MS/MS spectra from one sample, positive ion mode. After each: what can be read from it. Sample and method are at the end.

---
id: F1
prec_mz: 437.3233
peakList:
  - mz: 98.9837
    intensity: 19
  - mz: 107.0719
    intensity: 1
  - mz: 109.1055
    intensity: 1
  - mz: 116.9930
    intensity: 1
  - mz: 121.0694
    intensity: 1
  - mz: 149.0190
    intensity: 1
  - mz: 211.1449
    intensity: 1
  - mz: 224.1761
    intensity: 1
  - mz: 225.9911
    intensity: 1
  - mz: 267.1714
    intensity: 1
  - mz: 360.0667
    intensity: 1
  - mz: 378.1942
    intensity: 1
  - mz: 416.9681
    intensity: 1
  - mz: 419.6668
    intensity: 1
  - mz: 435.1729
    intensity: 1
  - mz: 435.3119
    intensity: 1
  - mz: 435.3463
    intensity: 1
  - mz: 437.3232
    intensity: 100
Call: Tentative composition C24H46NaO5+. This ion alone may not settle the call. Observed at 462 s.

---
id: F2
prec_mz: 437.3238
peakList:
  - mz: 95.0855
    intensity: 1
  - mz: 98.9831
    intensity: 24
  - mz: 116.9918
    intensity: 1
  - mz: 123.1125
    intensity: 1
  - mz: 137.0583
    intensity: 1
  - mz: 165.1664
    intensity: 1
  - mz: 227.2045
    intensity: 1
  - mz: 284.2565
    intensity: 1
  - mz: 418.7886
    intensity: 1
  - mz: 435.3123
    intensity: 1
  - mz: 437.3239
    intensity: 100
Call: Tentative composition C24H46NaO5+. This ion alone may not settle the call. Observed at 463 s.

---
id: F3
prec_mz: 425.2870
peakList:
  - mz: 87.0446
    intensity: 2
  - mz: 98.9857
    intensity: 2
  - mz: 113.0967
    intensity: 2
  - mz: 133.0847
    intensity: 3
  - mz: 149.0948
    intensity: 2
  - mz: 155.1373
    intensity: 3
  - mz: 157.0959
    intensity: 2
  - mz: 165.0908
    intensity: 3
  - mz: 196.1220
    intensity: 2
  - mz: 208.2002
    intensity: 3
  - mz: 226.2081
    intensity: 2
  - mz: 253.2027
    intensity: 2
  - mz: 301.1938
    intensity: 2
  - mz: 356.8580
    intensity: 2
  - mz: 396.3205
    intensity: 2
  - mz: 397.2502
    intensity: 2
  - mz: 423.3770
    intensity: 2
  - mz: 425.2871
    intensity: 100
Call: Tentative composition C22H42NaO6+. This scan alone may not settle the call. Observed at 463 s.

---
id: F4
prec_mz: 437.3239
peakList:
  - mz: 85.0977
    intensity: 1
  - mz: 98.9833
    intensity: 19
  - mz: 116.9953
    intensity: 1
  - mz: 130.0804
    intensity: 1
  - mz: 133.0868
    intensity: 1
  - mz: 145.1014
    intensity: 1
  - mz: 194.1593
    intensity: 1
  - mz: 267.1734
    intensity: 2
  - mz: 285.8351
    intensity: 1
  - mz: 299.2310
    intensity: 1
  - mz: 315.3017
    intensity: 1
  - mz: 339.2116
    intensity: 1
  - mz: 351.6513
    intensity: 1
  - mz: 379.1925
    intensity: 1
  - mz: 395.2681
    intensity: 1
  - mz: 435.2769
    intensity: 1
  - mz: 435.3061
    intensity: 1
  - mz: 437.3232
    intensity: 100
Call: Tentative composition C24H46NaO5+. This ion alone may not settle the call. Observed at 464 s.

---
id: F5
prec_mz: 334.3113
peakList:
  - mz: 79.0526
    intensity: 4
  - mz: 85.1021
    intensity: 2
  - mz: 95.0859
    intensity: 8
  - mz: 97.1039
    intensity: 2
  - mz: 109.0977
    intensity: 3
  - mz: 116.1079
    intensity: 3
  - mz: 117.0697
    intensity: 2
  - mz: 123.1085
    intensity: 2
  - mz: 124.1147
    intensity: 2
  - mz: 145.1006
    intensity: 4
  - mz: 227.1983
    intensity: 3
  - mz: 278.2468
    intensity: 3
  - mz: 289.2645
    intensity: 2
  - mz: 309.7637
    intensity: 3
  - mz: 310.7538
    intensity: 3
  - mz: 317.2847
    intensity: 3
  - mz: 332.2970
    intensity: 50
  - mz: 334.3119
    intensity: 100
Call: Composition C22H40NO+; not identified further. This scan alone may not settle the call. Observed at 464 s.

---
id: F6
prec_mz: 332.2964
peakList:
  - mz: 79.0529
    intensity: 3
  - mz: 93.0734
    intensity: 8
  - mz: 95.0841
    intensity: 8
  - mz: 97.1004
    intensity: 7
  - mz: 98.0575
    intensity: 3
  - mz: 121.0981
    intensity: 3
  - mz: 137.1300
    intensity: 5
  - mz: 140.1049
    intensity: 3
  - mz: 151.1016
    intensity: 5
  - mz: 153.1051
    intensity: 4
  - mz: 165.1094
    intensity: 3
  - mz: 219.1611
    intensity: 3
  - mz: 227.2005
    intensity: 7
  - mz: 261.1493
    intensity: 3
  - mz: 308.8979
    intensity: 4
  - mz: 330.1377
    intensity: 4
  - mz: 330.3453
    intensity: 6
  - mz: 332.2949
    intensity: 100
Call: Tentative composition C22H38NO+. This scan alone may not settle the call. Observed at 466 s.

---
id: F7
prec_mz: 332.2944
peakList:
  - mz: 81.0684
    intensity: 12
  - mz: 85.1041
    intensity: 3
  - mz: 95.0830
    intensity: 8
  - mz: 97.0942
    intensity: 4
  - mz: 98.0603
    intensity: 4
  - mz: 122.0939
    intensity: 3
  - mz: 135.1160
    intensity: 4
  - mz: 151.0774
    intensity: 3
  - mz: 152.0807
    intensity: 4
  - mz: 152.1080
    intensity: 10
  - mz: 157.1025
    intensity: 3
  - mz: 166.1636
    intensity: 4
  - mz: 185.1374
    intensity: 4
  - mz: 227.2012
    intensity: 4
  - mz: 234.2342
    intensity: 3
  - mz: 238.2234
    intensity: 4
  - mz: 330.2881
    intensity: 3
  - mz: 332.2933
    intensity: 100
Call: Tentative composition C22H38NO+. This scan alone may not settle the call. Observed at 467 s.

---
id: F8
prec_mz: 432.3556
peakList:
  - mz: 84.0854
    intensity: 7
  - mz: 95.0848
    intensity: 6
    annotation: "C7H11+"
  - mz: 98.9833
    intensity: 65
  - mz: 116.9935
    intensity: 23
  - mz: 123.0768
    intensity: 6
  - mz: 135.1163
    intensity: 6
    annotation: "C10H15+"
  - mz: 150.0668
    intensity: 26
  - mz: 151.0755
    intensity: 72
    annotation: "C9H11O2+"
  - mz: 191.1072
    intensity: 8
    annotation: "C12H15O2+"
  - mz: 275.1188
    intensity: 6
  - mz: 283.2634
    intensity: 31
    annotation: "C18H35O2+"
  - mz: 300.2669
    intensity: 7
    annotation: "C21H34N+"
  - mz: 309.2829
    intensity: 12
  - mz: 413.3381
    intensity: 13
    annotation: "C26H43N3O+•"
  - mz: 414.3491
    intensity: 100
    annotation: "C26H44N3O+"
  - mz: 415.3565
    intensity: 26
    annotation: "C26H45N3O+•"
  - mz: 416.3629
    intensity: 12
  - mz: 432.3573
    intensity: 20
    annotation: "C26H46N3O2+ (precursor)"
Call: Tentative composition C26H46N3O2+. This scan alone may not settle the call. Observed at 467 s.

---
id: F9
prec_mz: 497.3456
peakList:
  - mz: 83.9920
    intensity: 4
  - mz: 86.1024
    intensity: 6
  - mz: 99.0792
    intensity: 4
    annotation: "C6H11O+"
  - mz: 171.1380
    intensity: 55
    annotation: "C10H19O2+"
  - mz: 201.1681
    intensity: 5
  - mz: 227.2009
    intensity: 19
    annotation: "C14H27O2+"
  - mz: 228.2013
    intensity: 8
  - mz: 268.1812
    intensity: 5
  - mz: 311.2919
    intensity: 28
    annotation: "C20H39O2+"
  - mz: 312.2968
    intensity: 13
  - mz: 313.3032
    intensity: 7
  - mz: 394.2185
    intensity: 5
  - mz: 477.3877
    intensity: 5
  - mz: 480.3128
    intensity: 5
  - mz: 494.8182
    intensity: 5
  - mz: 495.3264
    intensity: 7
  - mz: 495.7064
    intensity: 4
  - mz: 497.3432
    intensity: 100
    annotation: "C28H49O7+ (precursor)"
Call: Tentative composition C28H49O7+. This scan alone may not settle the call. Observed at 470 s.

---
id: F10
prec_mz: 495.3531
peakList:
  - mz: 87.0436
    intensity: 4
    annotation: "C4H7O2+"
  - mz: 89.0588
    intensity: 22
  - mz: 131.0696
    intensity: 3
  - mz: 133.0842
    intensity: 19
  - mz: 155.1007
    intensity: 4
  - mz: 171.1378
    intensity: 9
    annotation: "C10H19O2+"
  - mz: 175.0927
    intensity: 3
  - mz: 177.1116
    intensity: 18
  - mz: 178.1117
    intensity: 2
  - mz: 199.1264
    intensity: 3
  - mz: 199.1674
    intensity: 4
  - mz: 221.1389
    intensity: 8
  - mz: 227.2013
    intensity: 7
    annotation: "C14H27O2+"
  - mz: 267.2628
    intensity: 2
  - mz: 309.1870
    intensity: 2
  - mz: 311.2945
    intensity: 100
    annotation: "C20H39O2+"
  - mz: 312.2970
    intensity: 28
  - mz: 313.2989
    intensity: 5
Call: Tentative composition C24H52N2O6P+. This scan alone may not settle the call. Observed at 472 s.

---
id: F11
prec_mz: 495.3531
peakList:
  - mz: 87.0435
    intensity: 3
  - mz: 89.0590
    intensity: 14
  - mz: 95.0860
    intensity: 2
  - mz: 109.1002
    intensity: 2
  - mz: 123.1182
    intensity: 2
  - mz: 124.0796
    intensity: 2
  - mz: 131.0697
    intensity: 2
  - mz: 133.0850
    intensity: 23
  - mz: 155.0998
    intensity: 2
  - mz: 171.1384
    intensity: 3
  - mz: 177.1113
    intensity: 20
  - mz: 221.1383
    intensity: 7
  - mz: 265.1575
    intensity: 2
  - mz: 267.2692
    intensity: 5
    annotation: "C18H35O+"
  - mz: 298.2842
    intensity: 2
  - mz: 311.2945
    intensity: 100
    annotation: "C20H39O2+"
  - mz: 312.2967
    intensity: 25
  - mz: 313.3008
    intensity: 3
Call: Tentative composition C24H52N2O6P+. This scan alone may not settle the call. Observed at 473 s.

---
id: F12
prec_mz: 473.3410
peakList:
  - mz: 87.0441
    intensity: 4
    annotation: "C4H7O2+"
  - mz: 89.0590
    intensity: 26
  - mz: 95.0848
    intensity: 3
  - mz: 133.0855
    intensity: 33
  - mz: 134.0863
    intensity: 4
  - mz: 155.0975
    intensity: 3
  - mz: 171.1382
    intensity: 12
    annotation: "C10H19O2+"
  - mz: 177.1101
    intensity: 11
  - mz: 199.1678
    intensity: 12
    annotation: "C12H23O2+"
  - mz: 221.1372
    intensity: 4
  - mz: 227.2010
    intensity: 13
    annotation: "C14H27O2+"
  - mz: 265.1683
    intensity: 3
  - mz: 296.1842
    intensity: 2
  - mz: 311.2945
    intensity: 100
    annotation: "C20H39O2+"
  - mz: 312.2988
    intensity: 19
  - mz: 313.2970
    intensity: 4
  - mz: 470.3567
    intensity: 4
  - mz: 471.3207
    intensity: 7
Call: [M+Na]+ of C31H46O2; probably Phylloquinone, CC(=CCC1=C(C)C(=O)c2ccccc2C1=O)CCCC(C)CCCC(C)CCCC(C)C or a near isomer. This scan alone may not settle the call. Observed at 473 s.
Structure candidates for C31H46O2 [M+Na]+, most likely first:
0.41 Phylloquinone, CC(=CCC1=C(C)C(=O)c2ccccc2C1=O)CCCC(C)CCCC(C)CCCC(C)C
0.59 not listed

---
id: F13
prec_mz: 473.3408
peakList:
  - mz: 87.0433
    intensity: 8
    annotation: "C4H7O2+"
  - mz: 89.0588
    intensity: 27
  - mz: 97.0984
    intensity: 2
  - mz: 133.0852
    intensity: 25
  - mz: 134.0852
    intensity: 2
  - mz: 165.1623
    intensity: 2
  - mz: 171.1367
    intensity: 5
    annotation: "C10H19O2+"
  - mz: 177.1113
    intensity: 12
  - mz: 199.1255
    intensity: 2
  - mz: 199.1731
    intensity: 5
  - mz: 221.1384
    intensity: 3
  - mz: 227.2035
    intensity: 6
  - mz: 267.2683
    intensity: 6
    annotation: "C18H35O+"
  - mz: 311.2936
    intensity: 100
    annotation: "C20H39O2+"
  - mz: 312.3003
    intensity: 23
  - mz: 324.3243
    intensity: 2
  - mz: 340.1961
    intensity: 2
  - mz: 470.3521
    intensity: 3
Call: [M+Na]+ of C31H46O2; a weak lead is Phylloquinone, CC(=CCC1=C(C)C(=O)c2ccccc2C1=O)CCCC(C)CCCC(C)CCCC(C)C or something close to it. This scan alone may not settle the call. Observed at 474 s.
Structure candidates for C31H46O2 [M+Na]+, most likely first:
0.51 Phylloquinone, CC(=CCC1=C(C)C(=O)c2ccccc2C1=O)CCCC(C)CCCC(C)CCCC(C)C
0.49 not listed

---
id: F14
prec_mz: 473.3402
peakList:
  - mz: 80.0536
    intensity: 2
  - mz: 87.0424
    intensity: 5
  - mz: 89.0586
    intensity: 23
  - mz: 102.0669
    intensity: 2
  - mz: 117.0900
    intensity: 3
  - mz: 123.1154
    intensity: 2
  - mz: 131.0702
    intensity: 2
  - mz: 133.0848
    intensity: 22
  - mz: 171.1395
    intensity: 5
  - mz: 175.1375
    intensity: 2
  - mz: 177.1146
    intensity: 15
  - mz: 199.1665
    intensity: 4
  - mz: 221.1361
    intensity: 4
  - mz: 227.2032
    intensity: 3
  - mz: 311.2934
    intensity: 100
    annotation: "C20H39O2+"
  - mz: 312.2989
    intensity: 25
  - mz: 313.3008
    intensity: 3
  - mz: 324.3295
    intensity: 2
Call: [M+Na]+ of C31H46O2; a weak lead is Phylloquinone, CC(=CCC1=C(C)C(=O)c2ccccc2C1=O)CCCC(C)CCCC(C)CCCC(C)C or something close to it. This scan alone may not settle the call. Observed at 475 s.
Structure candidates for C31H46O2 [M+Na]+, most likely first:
0.51 Phylloquinone, CC(=CCC1=C(C)C(=O)c2ccccc2C1=O)CCCC(C)CCCC(C)CCCC(C)C
0.49 not listed

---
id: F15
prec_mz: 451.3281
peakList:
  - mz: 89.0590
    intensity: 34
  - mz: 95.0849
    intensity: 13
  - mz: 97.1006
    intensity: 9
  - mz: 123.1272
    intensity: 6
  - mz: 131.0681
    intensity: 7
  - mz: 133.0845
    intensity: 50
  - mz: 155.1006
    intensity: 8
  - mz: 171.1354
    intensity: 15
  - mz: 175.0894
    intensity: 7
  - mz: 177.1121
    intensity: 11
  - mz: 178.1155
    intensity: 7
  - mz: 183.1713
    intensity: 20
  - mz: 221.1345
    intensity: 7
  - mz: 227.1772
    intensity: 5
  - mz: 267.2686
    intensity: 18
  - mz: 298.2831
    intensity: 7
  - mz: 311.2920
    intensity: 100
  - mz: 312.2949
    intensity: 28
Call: Fragments with one fitting formula: 97.1006 C7H13+, 95.0849 C7H11+, 89.0590 C4H9O2+. Commonly read as 89.0590 (polyethylene glycol unit), though other structures fit. Observed at 475 s.

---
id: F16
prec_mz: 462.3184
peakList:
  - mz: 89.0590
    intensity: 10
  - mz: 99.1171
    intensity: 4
    annotation: "C7H15+"
  - mz: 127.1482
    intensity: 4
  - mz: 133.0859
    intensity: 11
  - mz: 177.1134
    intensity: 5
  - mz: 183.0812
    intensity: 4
    annotation: "C13H11O+"
  - mz: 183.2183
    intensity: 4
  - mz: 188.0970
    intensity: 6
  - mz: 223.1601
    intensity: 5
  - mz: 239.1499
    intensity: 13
    annotation: "C13H21NO3+•"
  - mz: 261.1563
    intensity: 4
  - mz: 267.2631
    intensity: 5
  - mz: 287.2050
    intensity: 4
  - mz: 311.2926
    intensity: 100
    annotation: "C20H39O2+"
  - mz: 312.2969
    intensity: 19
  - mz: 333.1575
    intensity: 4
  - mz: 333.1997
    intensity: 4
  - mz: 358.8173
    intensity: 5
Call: Tentative composition C27H44NO5+. This scan alone may not settle the call. Observed at 475 s.
Structure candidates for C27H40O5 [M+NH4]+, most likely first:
0.07 Nummularogenin, CC1CCC2(OC1)OC1CC3C4CCC5CC(O)C(=O)CC5(C)C4CC(=O)C3(C)C1C2C
0.06 CC1CCC2(OC1)OC1CC3C4CCC5CC(O)CCC5(C)C4C(=O)C(=O)C3(C)C1C2C
0.05 Kammogenin, CC1CCC2(OC1)OC1CC3C4CC=C5CC(O)C(O)CC5(C)C4CC(=O)C3(C)C1C2C
0.03 CC1COC2(OC3CC4C5CCC6CC(O)CCC6(C)C5CC(=O)C4(C)C3C2C)C(=O)C1
0.79 not listed

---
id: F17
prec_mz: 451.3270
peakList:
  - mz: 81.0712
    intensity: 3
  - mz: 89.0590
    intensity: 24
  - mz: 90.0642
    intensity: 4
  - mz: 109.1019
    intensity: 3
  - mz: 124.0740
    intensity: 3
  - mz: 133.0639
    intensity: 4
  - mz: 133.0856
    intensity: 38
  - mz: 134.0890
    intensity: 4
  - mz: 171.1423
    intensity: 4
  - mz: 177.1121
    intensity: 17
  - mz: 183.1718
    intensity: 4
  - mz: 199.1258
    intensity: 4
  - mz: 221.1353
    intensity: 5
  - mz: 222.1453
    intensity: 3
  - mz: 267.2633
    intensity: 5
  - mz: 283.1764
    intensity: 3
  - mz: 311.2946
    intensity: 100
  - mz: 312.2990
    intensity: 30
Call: Formula candidates: C23H47O8+, score 0.53. Top candidate: [M+H]+ of C23H46O8. Assuming C23H47O8+: fragment formulas: 311.2946 C20H39O2+, 133.0856 C6H13O3+, 133.0639 C9H9O+, 89.0590 C4H9O2+. Observed at 476 s.

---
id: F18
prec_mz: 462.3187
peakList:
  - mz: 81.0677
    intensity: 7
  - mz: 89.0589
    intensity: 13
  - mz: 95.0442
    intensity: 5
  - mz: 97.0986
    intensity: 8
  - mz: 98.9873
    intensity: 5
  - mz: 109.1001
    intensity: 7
    annotation: "C8H13+"
  - mz: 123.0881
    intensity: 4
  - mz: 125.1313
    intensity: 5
    annotation: "C9H17+"
  - mz: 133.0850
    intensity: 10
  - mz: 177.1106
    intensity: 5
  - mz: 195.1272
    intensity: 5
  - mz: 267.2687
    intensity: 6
    annotation: "C18H35O+"
  - mz: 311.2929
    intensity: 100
    annotation: "C20H39O2+"
  - mz: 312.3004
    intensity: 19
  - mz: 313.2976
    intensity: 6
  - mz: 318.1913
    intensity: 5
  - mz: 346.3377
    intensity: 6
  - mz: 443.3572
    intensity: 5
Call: Tentative composition C27H44NO5+. This scan alone may not settle the call. Observed at 476 s.
Structure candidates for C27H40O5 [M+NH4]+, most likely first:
0.07 Nummularogenin, CC1CCC2(OC1)OC1CC3C4CCC5CC(O)C(=O)CC5(C)C4CC(=O)C3(C)C1C2C
0.06 CC1CCC2(OC1)OC1CC3C4CCC5CC(O)CCC5(C)C4C(=O)C(=O)C3(C)C1C2C
0.05 Kammogenin, CC1CCC2(OC1)OC1CC3C4CC=C5CC(O)C(O)CC5(C)C4CC(=O)C3(C)C1C2C
0.03 CC1COC2(OC3CC4C5CCC6CC(O)CCC6(C)C5CC(=O)C4(C)C3C2C)C(=O)C1
0.79 not listed

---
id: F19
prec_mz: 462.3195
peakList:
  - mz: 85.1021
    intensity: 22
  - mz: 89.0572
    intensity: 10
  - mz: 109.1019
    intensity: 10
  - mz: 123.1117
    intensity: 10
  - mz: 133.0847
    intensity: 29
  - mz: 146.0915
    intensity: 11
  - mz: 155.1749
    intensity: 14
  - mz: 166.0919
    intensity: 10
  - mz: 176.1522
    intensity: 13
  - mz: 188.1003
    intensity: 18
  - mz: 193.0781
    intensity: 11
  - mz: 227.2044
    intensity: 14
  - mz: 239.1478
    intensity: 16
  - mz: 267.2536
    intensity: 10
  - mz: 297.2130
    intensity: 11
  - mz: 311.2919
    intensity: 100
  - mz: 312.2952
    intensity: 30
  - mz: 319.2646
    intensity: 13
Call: Tentative composition C27H44NO5+. This scan alone may not settle the call. Observed at 477 s.

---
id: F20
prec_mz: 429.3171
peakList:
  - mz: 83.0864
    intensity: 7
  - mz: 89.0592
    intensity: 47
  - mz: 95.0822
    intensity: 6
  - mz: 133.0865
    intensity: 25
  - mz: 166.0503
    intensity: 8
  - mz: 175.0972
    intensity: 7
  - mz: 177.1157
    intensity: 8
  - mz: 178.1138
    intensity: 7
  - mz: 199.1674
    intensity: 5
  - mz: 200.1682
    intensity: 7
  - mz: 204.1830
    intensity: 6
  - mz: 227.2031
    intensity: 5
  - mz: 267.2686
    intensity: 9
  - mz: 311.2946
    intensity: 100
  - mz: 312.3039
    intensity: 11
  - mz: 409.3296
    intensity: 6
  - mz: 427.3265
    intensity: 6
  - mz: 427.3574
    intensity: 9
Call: Fragments with one fitting formula: 133.0865 C6H13O3+, 89.0592 C4H9O2+. Commonly read as 133.0865 (polyethylene glycol unit), 89.0592 (polyethylene glycol unit), though other structures fit. Observed at 478 s.

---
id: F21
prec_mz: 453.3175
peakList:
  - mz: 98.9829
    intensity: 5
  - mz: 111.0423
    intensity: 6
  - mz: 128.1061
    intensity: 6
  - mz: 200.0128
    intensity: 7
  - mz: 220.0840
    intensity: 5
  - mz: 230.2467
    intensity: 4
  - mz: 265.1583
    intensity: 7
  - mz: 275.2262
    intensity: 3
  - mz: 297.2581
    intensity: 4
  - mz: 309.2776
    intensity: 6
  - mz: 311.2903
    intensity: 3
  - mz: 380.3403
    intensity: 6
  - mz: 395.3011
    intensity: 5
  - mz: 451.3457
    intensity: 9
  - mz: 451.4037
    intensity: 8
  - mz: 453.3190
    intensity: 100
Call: Tentative composition C24H46NaO6+. This scan alone may not settle the call. Observed at 481 s.

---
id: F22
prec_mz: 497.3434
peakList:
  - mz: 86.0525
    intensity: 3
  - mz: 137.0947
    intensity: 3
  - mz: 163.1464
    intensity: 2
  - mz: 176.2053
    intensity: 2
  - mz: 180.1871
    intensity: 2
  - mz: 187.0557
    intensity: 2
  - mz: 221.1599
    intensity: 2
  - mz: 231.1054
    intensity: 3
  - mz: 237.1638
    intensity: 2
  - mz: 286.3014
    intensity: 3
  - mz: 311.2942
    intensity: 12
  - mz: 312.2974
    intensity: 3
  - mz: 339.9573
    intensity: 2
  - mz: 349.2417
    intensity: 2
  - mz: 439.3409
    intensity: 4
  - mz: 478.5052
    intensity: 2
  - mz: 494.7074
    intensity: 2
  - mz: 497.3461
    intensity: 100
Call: Tentative composition C26H50NaO7+. This ion alone may not settle the call. Observed at 482 s.

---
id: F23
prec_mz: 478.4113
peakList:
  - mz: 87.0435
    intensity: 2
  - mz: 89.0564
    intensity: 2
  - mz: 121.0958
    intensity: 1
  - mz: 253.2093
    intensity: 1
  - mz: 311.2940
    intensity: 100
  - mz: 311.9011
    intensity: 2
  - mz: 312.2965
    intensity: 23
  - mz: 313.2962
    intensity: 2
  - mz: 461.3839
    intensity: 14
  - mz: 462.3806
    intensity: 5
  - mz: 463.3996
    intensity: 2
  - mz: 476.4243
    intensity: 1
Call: Composition C26H56NO6+; not identified further. Much of the strong signal is not assigned to this ion. Observed at 488 s.

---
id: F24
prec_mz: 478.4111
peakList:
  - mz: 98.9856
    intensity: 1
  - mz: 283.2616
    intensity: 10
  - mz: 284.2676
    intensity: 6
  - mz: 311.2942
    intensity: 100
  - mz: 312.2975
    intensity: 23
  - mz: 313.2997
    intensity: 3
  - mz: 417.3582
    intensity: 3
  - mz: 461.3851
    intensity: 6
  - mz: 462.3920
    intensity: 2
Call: Composition C26H56NO6+; not identified further. Much of the strong signal is not assigned to this ion. Observed at 491 s.

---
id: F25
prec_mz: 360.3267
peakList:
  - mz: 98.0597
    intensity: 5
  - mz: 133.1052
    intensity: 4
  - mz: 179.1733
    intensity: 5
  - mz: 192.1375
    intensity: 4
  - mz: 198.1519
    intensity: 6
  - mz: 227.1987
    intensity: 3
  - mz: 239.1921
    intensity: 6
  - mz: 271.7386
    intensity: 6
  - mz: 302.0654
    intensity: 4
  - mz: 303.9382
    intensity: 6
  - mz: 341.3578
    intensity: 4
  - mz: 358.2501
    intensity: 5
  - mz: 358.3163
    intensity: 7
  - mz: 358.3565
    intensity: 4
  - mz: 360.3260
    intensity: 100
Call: Tentative composition C24H42NO+. This scan alone may not settle the call. Observed at 497 s.

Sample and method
Sample origin: Homo sapiens
Acquired on: maXis impact HD
Study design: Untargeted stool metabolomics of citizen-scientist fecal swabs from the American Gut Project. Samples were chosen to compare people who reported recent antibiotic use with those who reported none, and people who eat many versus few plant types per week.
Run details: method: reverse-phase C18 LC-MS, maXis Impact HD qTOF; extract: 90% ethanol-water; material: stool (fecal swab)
Project: American Gut Phase 1 - Metabolomics
